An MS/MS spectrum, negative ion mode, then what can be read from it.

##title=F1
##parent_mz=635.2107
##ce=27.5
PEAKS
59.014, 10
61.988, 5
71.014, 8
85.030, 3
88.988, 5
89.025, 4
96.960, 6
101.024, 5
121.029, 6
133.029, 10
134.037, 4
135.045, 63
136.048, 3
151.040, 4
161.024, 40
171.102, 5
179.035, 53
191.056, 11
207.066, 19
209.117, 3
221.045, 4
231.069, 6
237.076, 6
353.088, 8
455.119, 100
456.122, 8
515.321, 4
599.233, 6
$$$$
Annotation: Fragments with one fitting formula: 121.029 C7H5O2-, 71.014 C3H3O2-, 59.014 C2H3O2-.

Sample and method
Study organism: Coffea arabica
Mass spectrometer: Q Exactive
Data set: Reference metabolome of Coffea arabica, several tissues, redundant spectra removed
